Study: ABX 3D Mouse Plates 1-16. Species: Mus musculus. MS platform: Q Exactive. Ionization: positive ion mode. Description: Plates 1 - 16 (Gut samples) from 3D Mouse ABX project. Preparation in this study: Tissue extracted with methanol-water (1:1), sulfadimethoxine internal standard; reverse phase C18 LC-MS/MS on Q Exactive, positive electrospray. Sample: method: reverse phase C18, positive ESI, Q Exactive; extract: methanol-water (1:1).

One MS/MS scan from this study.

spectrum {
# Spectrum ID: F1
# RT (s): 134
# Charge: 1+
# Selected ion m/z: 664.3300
mz:56.0500; RelativeIntensity:4.8; assignment:C3H6N+
mz:86.0966; RelativeIntensity:100.0; assignment:C5H12N+
mz:87.0554; RelativeIntensity:5.9; assignment:C3H7N2O+
mz:87.0998; RelativeIntensity:5.6
mz:104.0529; RelativeIntensity:18.7
mz:120.0810; RelativeIntensity:5.2; assignment:C8H10N+
mz:131.0815; RelativeIntensity:6.5; assignment:C5H11N2O2+
mz:159.0767; RelativeIntensity:12.0; assignment:C6H11N2O3+
mz:169.1332; RelativeIntensity:5.2; assignment:C9H17N2O+
mz:172.0717; RelativeIntensity:5.8; assignment:C6H10N3O3+
mz:204.0986; RelativeIntensity:4.8
mz:227.1393; RelativeIntensity:5.2; assignment:C11H19N2O3+
mz:272.1607; RelativeIntensity:20.5; assignment:C12H22N3O4+
mz:392.1605; RelativeIntensity:5.4
}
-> C30H46N7O10+; most likely C30H45N7O10 as [M+H]+. No structure assigned. Likely class: Polypeptides. This scan alone may not settle the call. Estimated probability 0.82.
Structure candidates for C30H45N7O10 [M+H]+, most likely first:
  14% CC(C)CC(N)C(=O)NC(CC(N)=O)C(=O)NC(CO)C(=O)N1CCCC1C(=O)NC(C)C(=O)NC(Cc1ccc(O)cc1)C(=O)O (in silico)
  86% other
